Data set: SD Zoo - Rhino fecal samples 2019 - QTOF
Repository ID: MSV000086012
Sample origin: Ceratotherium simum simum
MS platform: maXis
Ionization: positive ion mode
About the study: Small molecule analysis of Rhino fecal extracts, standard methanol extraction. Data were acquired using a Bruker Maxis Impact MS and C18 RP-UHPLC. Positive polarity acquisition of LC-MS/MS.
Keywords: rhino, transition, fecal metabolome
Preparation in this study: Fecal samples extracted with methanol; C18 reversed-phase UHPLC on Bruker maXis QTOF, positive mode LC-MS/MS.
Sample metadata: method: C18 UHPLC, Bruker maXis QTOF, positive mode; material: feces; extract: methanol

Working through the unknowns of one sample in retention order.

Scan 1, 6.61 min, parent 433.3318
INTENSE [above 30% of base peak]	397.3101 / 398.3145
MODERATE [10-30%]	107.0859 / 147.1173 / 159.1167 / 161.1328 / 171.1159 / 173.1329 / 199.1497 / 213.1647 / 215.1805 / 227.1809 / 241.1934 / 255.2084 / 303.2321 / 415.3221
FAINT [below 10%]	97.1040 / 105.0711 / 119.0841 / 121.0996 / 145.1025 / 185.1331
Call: Ion formula C27H45O4+; adduct and structure open. A better scan would help confirm this.
Possible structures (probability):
  3beta,4beta-dihydroxycholest-5-en-26-oate, CC(CCCC(C)C1CCC2C3CC=C4C(O)C(O)CCC4(C)C3CCC12C)C(=O)O as [M+H]+, p=0.04
  trihydroxycholestanoic acid, CC(CCCC(C)C1CCC2C3C(O)CC4CC(O)CCC4(C)C3CC(O)C12C)C(=O)O as [M+H-H2O]+, p=0.04
  CC(CCCC(C)C1CC(O)C2C3C(O)CC4CC(O)CCC4(C)C3CCC12C)C(=O)O as [M+H-H2O]+, p=0.03
  CC(CCCC(C)C1C(O)CC2C3C(O)CC4CC(O)CCC4(C)C3CCC21C)C(=O)O as [M+H-H2O]+, p=0.03
  other, p=0.86
Peak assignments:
  397.3101 C27H41O2+
  303.2321 C20H31O2+
  241.1934 C18H25+
  173.1329 C13H17+
  171.1159 C13H15+
  161.1328 C12H17+
  159.1167 C12H15+
  147.1173 C11H15+
  107.0859 C8H11+

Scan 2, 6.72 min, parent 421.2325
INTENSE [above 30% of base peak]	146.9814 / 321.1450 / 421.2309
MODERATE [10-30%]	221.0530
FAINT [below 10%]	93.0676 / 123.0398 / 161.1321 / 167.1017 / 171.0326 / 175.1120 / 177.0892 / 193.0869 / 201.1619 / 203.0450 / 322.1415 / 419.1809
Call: Ion formula C18H39NaO7P+; adduct and structure open. A better scan would help confirm this.

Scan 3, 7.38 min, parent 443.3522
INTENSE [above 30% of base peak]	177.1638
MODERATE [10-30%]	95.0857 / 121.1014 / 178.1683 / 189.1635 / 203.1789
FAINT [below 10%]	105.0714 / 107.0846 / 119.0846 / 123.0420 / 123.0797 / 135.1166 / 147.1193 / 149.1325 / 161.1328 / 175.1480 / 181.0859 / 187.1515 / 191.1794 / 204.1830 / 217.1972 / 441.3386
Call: C29H47O3+; most likely C29H46O3 as [M+H]+. No structure assigned.
Peak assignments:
  203.1789 C15H23+
  191.1794 C14H23+
  189.1635 C14H21+
  181.0859 C10H13O3+
  177.1638 C13H21+
  175.1480 C13H19+
  161.1328 C12H17+
  149.1325 C11H17+
  135.1166 C10H15+
  123.0797 C8H11O+
  121.1014 C9H13+
  119.0846 C9H11+
  107.0846 C8H11+
  95.0857 C7H11+

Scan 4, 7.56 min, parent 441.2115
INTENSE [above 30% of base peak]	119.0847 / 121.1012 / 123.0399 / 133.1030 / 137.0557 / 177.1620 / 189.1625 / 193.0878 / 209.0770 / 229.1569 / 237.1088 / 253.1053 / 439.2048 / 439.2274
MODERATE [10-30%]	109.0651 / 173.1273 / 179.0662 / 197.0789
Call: Best ion formula, uncertain: C20H34NaO9+. A better scan would help confirm this.

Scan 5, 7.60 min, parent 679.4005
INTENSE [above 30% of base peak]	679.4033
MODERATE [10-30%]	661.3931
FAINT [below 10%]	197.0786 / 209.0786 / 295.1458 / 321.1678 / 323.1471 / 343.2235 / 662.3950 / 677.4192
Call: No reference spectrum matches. Ranked ion formulas (unconfirmed): C35H60NaO11+ (score 0.65, explains 89%). The first would be C35H60O11 as [M+Na]+. If C35H60NaO11+: peaks explained: 661.3931 C35H58NaO10+, 343.2235 C20H32NaO3+, 209.0786 C9H14NaO4+, 197.0786 C8H14NaO4+.

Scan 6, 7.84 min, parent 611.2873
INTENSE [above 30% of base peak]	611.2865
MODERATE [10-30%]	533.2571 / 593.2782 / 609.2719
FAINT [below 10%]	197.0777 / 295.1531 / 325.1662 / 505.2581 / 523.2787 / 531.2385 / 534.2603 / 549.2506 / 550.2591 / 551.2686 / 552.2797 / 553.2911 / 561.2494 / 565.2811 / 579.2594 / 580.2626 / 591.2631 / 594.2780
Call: C35H39N4O6+; most likely C35H38N4O6 as [M+H]+. No structure assigned.

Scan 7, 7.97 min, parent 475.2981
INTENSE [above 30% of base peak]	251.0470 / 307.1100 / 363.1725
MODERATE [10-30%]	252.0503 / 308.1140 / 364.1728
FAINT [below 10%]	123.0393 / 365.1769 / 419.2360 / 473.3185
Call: C28H44O4P+; most likely C28H43O4P as [M+H]+. No structure assigned. Likely class: Organic phosphoric acids and derivatives.
Possible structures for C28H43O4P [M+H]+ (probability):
  bis(2,4-ditert-butylphenyl) hydrogen phosphate, CC(C)(C)c1ccc(OP(=O)(O)Oc2ccc(C(C)(C)C)cc2C(C)(C)C)c(C(C)(C)C)c1, p=0.30
  bis(2,6-ditert-butylphenyl) hydrogen phosphate, CC(C)(C)c1cccc(C(C)(C)C)c1OP(=O)(O)Oc1c(C(C)(C)C)cccc1C(C)(C)C, p=0.07
  CC(C)(C)CC(C)(C)c1ccc(OP(=O)(O)Oc2ccc(C(C)(C)CC(C)(C)C)cc2)cc1, p=0.04
  bis(3,5-ditert-butylphenyl) hydrogen phosphate, CC(C)(C)c1cc(OP(=O)(O)Oc2cc(C(C)(C)C)cc(C(C)(C)C)c2)cc(C(C)(C)C)c1, p=0.03
  other, p=0.56
Peak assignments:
  363.1725 C20H28O4P+
  307.1100 C16H20O4P+
  251.0470 C12H12O4P+

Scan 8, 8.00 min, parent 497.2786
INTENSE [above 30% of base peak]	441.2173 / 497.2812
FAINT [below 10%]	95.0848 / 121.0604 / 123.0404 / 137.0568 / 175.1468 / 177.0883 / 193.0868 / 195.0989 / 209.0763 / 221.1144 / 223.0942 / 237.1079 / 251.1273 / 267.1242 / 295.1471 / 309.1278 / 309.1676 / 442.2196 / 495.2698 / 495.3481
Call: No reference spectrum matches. Formula: undetermined. Small ions: 95.0848 C7H11+.

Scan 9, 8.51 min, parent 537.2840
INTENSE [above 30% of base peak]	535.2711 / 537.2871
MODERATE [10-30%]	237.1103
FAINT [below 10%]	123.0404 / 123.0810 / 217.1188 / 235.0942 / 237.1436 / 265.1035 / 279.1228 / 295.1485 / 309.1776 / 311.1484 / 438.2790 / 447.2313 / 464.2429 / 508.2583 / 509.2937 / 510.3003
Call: Best ion formula, uncertain: C33H37N4O3+. A better scan would help confirm this.

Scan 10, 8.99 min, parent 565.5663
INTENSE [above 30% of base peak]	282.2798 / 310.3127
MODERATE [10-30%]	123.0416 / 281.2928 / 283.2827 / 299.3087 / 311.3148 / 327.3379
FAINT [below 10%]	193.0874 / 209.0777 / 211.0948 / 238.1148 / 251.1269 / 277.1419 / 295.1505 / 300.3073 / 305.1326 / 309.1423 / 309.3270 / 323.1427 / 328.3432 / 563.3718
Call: Best ion formula, uncertain: C36H73N2O2+. A better scan would help confirm this.

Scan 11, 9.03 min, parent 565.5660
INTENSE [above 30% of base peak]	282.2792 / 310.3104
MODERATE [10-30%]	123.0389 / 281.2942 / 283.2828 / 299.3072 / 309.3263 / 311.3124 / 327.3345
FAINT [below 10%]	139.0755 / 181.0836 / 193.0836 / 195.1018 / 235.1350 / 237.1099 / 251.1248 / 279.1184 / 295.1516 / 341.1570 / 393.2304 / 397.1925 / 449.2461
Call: [M+H]+ of C36H72N2O2; probably N-[2-(hexadecanoylamino)ethyl]octadecanamide, CCCCCCCCCCCCCCCCCC(=O)NCCNC(=O)CCCCCCCCCCCCCCC or a near isomer.
Possible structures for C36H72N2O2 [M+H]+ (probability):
  N-[2-(hexadecanoylamino)ethyl]octadecanamide, CCCCCCCCCCCCCCCCCC(=O)NCCNC(=O)CCCCCCCCCCCCCCC, p=0.72
  other, p=0.28
Peak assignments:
  327.3345 C20H43N2O+
  310.3104 C20H40NO+
  309.3263 C20H41N2+
  282.2792 C18H36NO+
  281.2942 C18H37N2+
  139.0755 C8H11O2+

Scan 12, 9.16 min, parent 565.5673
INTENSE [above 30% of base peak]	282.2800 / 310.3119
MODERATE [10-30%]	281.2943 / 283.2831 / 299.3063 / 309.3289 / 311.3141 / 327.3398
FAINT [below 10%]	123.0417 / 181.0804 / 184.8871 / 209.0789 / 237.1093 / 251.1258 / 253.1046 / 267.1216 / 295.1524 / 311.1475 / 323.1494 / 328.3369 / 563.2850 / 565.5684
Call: Ion formula C36H73N2O2+; adduct and structure open. A better scan would help confirm this.

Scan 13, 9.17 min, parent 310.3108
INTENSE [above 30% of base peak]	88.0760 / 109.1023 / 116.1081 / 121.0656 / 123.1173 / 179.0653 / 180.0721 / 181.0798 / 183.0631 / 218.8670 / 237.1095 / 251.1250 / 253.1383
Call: Best ion formula, uncertain: C20H40NO+. A better scan would help confirm this.

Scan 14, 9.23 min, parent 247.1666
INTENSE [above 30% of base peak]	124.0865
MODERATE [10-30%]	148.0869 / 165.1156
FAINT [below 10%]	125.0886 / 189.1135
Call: Best ion formula, uncertain: C12H19N6+.
Peak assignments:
  148.0869 C8H10N3+
  124.0865 C6H10N3+

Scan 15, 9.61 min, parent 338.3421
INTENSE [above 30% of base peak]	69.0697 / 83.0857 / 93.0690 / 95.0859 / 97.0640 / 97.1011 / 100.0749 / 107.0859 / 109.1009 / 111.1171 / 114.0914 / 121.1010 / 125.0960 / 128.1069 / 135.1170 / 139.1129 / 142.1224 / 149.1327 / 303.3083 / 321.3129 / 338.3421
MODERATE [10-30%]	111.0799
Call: C22H44NO+; most likely C22H43NO as [M+H]+. No structure assigned. Likely class: Fatty Acyls.
Peak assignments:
  338.3421 C22H44NO+ precursor
  321.3129 C22H41O+
  149.1327 C11H17+
  142.1224 C8H16NO+
  135.1170 C10H15+
  128.1069 C7H14NO+
  125.0960 C8H13O+
  121.1010 C9H13+
  114.0914 C6H12NO+
  111.1171 C8H15+
  111.0799 C7H11O+
  109.1009 C8H13+
  107.0859 C8H11+
  100.0749 C5H10NO+
  97.1011 C7H13+
  97.0640 C6H9O+
  95.0859 C7H11+
  93.0690 C7H9+
  83.0857 C6H11+
  69.0697 C5H9+

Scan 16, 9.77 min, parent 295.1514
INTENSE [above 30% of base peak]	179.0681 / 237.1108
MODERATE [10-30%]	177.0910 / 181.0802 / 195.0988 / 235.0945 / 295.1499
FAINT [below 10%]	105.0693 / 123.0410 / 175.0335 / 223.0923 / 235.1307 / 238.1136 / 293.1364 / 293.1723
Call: Best ion formula, uncertain: C14H24NaO5+.
Possible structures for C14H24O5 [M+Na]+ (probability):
  1,2-bis[(4S)-2,2-dimethyl-1,3-dioxolan-4-yl]but-3-en-2-ol, C=CC(O)(CC1COC(C)(C)O1)C1COC(C)(C)O1, p=0.16
  other, p=0.84
Peak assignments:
  295.1499 C14H24NaO5+ precursor
  235.1307 C12H20NaO3+
  235.0945 C11H16NaO4+
  223.0923 C10H16NaO4+
  195.0988 C9H16NaO3+
  179.0681 C8H12NaO3+
  177.0910 C11H13O2+
  123.0410 C5H8NaO2+
  105.0693 C8H9+

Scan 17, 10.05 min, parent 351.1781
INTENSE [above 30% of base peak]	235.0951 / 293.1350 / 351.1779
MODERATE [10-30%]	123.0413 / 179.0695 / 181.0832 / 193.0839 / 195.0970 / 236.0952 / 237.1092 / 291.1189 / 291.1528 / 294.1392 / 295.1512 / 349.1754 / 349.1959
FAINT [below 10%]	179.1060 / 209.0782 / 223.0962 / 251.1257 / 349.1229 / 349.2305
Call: C17H28NaO6+; most likely C17H28O6 as [M+Na]+. No structure assigned.
Peak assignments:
  351.1779 C17H28NaO6+ precursor
  295.1512 C14H24NaO5+
  293.1350 C14H22NaO5+
  291.1189 C14H20NaO5+
  237.1092 C11H18NaO4+
  223.0962 C12H15O4+
  209.0782 C9H14NaO4+
  193.0839 C9H14NaO3+
  181.0832 C8H14NaO3+
  179.1060 C11H15O2+
  179.0695 C10H11O3+
  123.0413 C5H8NaO2+

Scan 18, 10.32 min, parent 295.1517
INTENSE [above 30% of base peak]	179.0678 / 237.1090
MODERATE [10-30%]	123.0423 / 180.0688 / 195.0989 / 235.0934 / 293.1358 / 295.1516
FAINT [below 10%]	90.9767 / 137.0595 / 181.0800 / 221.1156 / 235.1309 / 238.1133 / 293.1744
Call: Best ion formula, uncertain: C14H24NaO5+.
Possible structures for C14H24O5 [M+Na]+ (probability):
  1,2-bis[(4S)-2,2-dimethyl-1,3-dioxolan-4-yl]but-3-en-2-ol, C=CC(O)(CC1COC(C)(C)O1)C1COC(C)(C)O1, p=0.16
  other, p=0.84
Peak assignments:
  295.1516 C14H24NaO5+ precursor
  237.1090 C11H18NaO4+
  235.1309 C12H20NaO3+
  235.0934 C11H16NaO4+
  221.1156 C13H17O3+
  195.0989 C9H16NaO3+
  179.0678 C8H12NaO3+
  137.0595 C8H9O2+
  123.0423 C5H8NaO2+

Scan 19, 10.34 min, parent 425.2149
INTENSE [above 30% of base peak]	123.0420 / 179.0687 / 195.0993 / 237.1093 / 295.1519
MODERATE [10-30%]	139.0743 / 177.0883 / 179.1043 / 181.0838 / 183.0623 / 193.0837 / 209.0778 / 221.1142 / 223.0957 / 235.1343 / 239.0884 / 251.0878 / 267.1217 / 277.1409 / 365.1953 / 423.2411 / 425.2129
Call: C20H34NaO8+; most likely C20H34O8 as [M+Na]+. No structure assigned.
Peak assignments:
  425.2129 C20H34NaO8+ precursor
  365.1953 C20H29O6+
  277.1409 C14H22NaO4+
  267.1217 C14H19O5+
  251.0878 C11H16NaO5+
  239.0884 C10H16NaO5+
  237.1093 C11H18NaO4+
  223.0957 C12H15O4+
  221.1142 C11H18NaO3+
  209.0778 C9H14NaO4+
  195.0993 C9H16NaO3+
  193.0837 C9H14NaO3+
  183.0623 C7H12NaO4+
  181.0838 C8H14NaO3+
  179.1043 C9H16NaO2+
  177.0883 C9H14NaO2+
  139.0743 C8H11O2+
  123.0420 C5H8NaO2+

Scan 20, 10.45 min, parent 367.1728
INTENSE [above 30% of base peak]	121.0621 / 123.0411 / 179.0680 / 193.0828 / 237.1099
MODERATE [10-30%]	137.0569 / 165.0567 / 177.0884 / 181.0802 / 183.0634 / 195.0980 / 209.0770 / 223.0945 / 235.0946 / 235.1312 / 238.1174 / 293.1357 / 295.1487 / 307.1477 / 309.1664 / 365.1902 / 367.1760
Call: C17H28NaO7+; most likely C17H28O7 as [M+Na]+. No structure assigned. A better scan would help confirm this.
Peak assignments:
  367.1760 C17H28NaO7+ precursor
  309.1664 C15H26NaO5+
  293.1357 C14H22NaO5+
  237.1099 C11H18NaO4+
  235.1312 C14H19O3+
  235.0946 C11H16NaO4+
  223.0945 C10H16NaO4+
  209.0770 C9H14NaO4+
  195.0980 C9H16NaO3+
  193.0828 C9H14NaO3+
  179.0680 C8H12NaO3+
  177.0884 C9H14NaO2+
  137.0569 C6H10NaO2+
  123.0411 C5H8NaO2+
  121.0621 C6H10NaO+

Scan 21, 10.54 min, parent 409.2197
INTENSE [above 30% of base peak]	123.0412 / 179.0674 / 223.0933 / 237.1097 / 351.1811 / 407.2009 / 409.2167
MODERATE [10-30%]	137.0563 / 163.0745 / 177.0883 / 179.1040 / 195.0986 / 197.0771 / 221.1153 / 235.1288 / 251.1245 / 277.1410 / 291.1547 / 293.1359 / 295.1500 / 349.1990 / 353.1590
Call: Best ion formula, uncertain: C20H34NaO7+. The call may need more than this one scan.
Peak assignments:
  409.2167 C20H34NaO7+ precursor
  295.1500 C14H24NaO5+
  293.1359 C14H22NaO5+
  291.1547 C15H24NaO4+
  277.1410 C14H22NaO4+
  251.1245 C12H20NaO4+
  237.1097 C11H18NaO4+
  235.1288 C12H20NaO3+
  223.0933 C10H16NaO4+
  221.1153 C11H18NaO3+
  197.0771 C8H14NaO4+
  195.0986 C9H16NaO3+
  179.1040 C9H16NaO2+
  179.0674 C8H12NaO3+
  177.0883 C9H14NaO2+
  163.0745 C10H11O2+
  137.0563 C6H10NaO2+
  123.0412 C5H8NaO2+

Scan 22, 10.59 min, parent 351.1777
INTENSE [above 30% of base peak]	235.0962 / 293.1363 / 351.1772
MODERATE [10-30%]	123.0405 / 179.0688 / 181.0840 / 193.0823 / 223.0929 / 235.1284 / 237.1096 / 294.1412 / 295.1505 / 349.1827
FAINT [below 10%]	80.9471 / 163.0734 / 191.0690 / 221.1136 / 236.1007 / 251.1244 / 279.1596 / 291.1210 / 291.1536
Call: C17H28NaO6+; most likely C17H28O6 as [M+Na]+. No structure assigned.
Peak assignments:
  351.1772 C17H28NaO6+ precursor
  295.1505 C14H24NaO5+
  291.1210 C14H20NaO5+
  279.1596 C16H23O4+
  251.1244 C12H20NaO4+
  237.1096 C11H18NaO4+
  223.0929 C10H16NaO4+
  221.1136 C11H18NaO3+
  193.0823 C9H14NaO3+
  191.0690 C11H11O3+
  181.0840 C8H14NaO3+
  163.0734 C8H12NaO2+
  123.0405 C5H8NaO2+
